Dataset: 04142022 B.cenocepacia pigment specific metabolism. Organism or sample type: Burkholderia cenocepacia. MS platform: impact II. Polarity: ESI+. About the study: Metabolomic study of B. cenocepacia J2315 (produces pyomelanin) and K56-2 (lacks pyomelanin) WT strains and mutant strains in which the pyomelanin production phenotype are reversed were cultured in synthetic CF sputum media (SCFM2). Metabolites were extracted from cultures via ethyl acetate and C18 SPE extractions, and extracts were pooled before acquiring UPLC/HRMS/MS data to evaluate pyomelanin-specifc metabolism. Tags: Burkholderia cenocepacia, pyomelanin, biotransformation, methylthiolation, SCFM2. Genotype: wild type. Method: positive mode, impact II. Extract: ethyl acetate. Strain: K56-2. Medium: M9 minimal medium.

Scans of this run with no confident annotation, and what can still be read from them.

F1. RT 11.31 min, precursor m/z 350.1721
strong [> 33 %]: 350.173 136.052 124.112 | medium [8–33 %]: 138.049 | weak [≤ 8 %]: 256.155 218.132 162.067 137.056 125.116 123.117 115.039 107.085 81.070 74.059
Low-mass fragments fit 124.112 C8H14N+, 123.117 C9H15+.

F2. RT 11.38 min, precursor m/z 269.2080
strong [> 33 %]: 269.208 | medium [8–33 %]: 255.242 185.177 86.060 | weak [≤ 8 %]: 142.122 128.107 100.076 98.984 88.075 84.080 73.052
No confident match or formula.

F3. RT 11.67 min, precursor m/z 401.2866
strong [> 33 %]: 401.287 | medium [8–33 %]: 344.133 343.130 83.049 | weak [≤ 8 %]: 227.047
Ion formula probably C20H42NaO6+. This ion alone may not settle the call.

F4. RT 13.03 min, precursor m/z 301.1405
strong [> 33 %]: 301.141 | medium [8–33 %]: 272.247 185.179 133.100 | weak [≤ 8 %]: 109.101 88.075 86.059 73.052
Ion formula probably C16H22NaO4+. A better scan would help confirm this.

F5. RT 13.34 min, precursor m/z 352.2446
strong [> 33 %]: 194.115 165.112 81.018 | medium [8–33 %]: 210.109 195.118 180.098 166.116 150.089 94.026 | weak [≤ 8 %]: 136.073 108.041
C18H35NNaO4+; most likely C18H35NO4 as [M+Na]+. No structure assigned. (p = 0.76).
Peaks: 210.109 C9H17NNaO3+ (loss of C9H18O); 194.115 C9H17NNaO2+ (loss of C9H18O2); 180.098 C8H15NNaO2+ (loss of C10H20O2); 165.112 C7H17O4+ (loss of C11H18NNa); 150.089 C7H13NNaO+; 136.073 C6H11NNaO+; 108.041 C4H7NNaO+; 94.026 C3H5NNaO+; 81.018 CH5O4+
Possible structures for C18H35NO4 [M+Na]+ (probability): 0.19 CCCCCCCCC1OOC(CCCCCCCC(N)=O)O1 (in silico); 0.81 not listed

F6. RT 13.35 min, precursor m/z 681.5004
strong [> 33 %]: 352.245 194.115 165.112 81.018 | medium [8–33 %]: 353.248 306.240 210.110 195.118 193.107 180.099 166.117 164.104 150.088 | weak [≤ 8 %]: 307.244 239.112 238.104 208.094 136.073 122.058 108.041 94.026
C36H70N2NaO8+; most likely C18H35NO4 as [2M+Na]+. No structure assigned. This ion alone may not settle the call. (p = 0.72).
Peaks: 352.245 C18H35NNaO4+; 306.240 C17H33NNaO2+; 210.110 C9H17NNaO3+; 194.115 C9H17NNaO2+; 193.107 C8H17O5+; 180.099 C8H15NNaO2+; 165.112 C7H17O4+; 164.104 C8H15NNaO+; 150.088 C7H13NNaO+; 94.026 C3H5NNaO+; 81.018 CH5O4+

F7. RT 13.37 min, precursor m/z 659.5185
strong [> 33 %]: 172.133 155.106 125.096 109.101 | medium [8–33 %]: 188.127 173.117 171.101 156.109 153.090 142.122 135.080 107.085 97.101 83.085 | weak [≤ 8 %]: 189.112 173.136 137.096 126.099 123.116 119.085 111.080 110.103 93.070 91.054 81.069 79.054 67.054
Ion formula probably C36H71N2O8+. This ion alone may not settle the call. (p = 0.72).
Peaks: 188.127 C9H18NO3+; 173.117 C9H17O3+; 172.133 C9H18NO2+; 171.101 C9H15O3+; 155.106 C9H15O2+; 153.090 C9H13O2+; 142.122 C8H16NO+; 135.080 C9H11O+; 125.096 C8H13O+; 119.085 C9H11+; 111.080 C7H11O+; 109.101 C8H13+; 107.085 C8H11+; 97.101 C7H13+; 93.070 C7H9+; 83.085 C6H11+; 81.069 C6H9+; 79.054 C6H7+; 67.054 C5H7+

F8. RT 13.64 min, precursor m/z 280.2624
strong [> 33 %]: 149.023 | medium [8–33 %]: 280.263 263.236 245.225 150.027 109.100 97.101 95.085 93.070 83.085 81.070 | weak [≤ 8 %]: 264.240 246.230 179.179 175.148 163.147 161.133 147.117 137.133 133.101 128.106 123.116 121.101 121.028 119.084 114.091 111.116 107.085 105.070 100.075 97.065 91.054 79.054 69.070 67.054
Composition C18H34NO+; not identified further. (p = 0.97).
Peaks: 280.263 precursor; 263.236 C18H31O+ (loss of NH3); 245.225 C18H29+ (loss of H2O + NH3); 137.133 C10H17+ (loss of C8H17NO); 133.101 C10H13+ (loss of C8H21NO); 123.116 C9H15+ (loss of C9H19NO); 121.101 C9H13+ (loss of C9H21NO); 119.084 C9H11+ (loss of C9H23NO); 114.091 C6H12NO+ (loss of C12H22); 109.100 C8H13+ (loss of C10H21NO); 107.085 C8H11+ (loss of C10H23NO); 100.075 C5H10NO+ (loss of C13H24); 97.101 C7H13+ (loss of C11H21NO); 95.085 C7H11+ (loss of C11H23NO); 93.070 C7H9+ (loss of C11H25NO); 91.054 C7H7+ (loss of C11H27NO); 83.085 C6H11+ (loss of C12H23NO); 81.070 C6H9+ (loss of C12H25NO); 79.054 C6H7+; 69.070 C5H9+; 67.054 C5H7+

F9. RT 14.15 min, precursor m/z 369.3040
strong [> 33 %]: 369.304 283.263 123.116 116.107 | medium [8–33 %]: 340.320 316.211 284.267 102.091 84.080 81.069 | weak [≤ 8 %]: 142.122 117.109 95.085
Low-mass fragments fit 123.116 C9H15+, 95.085 C7H11+, 84.080 C5H10N+, 81.069 C6H9+.

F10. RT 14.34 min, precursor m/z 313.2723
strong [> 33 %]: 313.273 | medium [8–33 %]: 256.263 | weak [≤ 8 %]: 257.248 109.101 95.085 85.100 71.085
Composition C19H37O3+; not identified further. A better scan would help confirm this. (p = 0.92).
Peaks: 313.273 precursor; 257.248 C16H33O2+ (loss of C3H4O); 109.101 C8H13+; 95.085 C7H11+; 85.100 C6H13+; 71.085 C5H11+

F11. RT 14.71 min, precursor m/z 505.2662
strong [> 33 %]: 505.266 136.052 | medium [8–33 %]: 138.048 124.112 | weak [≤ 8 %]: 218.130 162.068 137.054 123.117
Low-mass fragments fit 124.112 C8H14N+, 123.117 C9H15+.

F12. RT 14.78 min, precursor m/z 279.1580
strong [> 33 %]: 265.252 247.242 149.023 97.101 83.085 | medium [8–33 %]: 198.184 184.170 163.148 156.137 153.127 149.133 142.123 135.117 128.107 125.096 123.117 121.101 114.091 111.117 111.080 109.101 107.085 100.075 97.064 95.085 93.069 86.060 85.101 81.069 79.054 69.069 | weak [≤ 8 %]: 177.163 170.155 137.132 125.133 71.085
C16H23O4+; most likely C16H22O4 as [M+H]+. No structure assigned. (p = 1.00).
Peaks: 177.163 C13H21+ (loss of C3H2O4); 163.148 C12H19+ (loss of C4H4O4); 153.127 C10H17O+ (loss of C6H6O3); 149.133 C11H17+ (loss of C5H6O4); 149.023 C8H5O3+ (loss of C8H18O); 137.132 C10H17+ (loss of C6H6O4); 135.117 C10H15+ (loss of C6H8O4); 125.133 C9H17+ (loss of C7H6O4); 125.096 C8H13O+ (loss of C8H10O3); 123.117 C9H15+ (loss of C7H8O4); 121.101 C9H13+ (loss of C7H10O4); 111.117 C8H15+ (loss of C8H8O4); 111.080 C7H11O+ (loss of C9H12O3); 109.101 C8H13+ (loss of C8H10O4); 107.085 C8H11+ (loss of C8H12O4); 97.101 C7H13+ (loss of C9H10O4); 97.064 C6H9O+ (loss of C10H14O3); 95.085 C7H11+ (loss of C9H12O4); 93.069 C7H9+ (loss of C9H14O4); 85.101 C6H13+ (loss of C10H10O4); 83.085 C6H11+ (loss of C10H12O4); 81.069 C6H9+ (loss of C10H14O4); 79.054 C6H7+; 71.085 C5H11+; 69.069 C5H9+
Possible structures for C16H22O4 [M+H]+ (probability): 0.20 Dibutyl phthalate, CCCCOC(=O)c1ccccc1C(=O)OCCCC; 0.10 Diisobutyl phthalate, CC(C)COC(=O)c1ccccc1C(=O)OCC(C)C; 0.70 not listed

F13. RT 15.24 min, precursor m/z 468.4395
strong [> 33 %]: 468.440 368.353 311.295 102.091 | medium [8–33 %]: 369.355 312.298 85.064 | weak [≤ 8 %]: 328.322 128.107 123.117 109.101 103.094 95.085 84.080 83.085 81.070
Tentatively CCCCCCCCCCCCCCCCCC(=O)OCCN1C(C)(C)CC(O)CC1(C)C or a related isomer (C29H57NO3, [M+H]+). (p = 0.59).
Peaks: 468.440 precursor; 368.353 C23H46NO2+ (loss of C6H12O); 311.295 C20H39O2+ (loss of C9H19NO); 123.117 C9H15+; 102.091 C5H12NO+; 85.064 C5H9O+; 84.080 C5H10N+; 81.070 C6H9+
Possible structures for C29H57NO3 [M+H]+ (probability): 0.59 CCCCCCCCCCCCCCCCCC(=O)OCCN1C(C)(C)CC(O)CC1(C)C; 0.41 not listed

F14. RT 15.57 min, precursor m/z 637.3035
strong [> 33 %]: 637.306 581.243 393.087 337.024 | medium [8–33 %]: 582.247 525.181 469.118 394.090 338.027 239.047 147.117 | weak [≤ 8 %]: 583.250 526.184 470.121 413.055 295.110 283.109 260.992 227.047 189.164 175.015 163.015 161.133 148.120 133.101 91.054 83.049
Ion formula probably C33H51O8P2+. (p = 0.58).
Peaks: 637.306 precursor; 581.243 C29H43O8P2+ (loss of C4H8); 525.181 C25H35O8P2+ (loss of C8H16); 469.118 C21H27O8P2+ (loss of C12H24); 393.087 C15H23O8P2+; 239.047 C11H12O4P+; 163.015 C5H8O4P+; 147.117 C11H15+; 83.049 C5H7O+
Possible structures for C33H50O8P2 [M+H]+ (probability): 0.47 CC(C)(C)c1ccc(OP2(=O)OCC3(CO2)COP(=O)(Oc2ccc(C(C)(C)C)cc2C(C)(C)C)OC3)c(C(C)(C)C)c1; 0.53 not listed

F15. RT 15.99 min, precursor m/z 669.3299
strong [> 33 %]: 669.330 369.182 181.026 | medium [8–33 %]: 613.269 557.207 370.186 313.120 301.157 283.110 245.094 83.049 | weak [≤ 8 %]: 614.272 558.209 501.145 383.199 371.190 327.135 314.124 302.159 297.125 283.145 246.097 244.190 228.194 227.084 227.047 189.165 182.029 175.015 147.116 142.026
Ion formula probably C34H55O9P2+. (p = 0.57).
Peaks: 669.330 precursor; 613.269 C30H47O9P2+ (loss of C4H8); 557.207 C26H39O9P2+ (loss of C8H16); 501.145 C22H31O9P2+ (loss of C12H24); 369.182 C19H30O5P+; 245.094 C11H18O4P+; 181.026 C5H10O5P+; 147.116 C11H15+; 83.049 C5H7O+

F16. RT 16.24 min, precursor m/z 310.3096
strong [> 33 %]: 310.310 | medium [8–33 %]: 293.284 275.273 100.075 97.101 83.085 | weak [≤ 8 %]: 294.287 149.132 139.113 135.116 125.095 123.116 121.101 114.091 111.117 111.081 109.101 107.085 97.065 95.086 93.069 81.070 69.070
C20H40NO+; most likely C20H39NO as [M+H]+. No structure assigned. (p = 0.82).
Peaks: 310.310 precursor; 293.284 C20H37O+ (loss of NH3); 275.273 C20H35+ (loss of H2O + NH3); 149.132 C11H17+ (loss of C9H23NO); 135.116 C10H15+ (loss of C10H25NO); 125.095 C8H13O+ (loss of C12H27N); 123.116 C9H15+ (loss of C11H25NO); 121.101 C9H13+ (loss of C11H27NO); 114.091 C6H12NO+ (loss of C14H28); 111.117 C8H15+ (loss of C12H25NO); 111.081 C7H11O+ (loss of C13H29N); 109.101 C8H13+; 107.085 C8H11+; 100.075 C5H10NO+; 97.101 C7H13+; 97.065 C6H9O+; 95.086 C7H11+; 93.069 C7H9+; 83.085 C6H11+; 81.070 C6H9+; 69.070 C5H9+
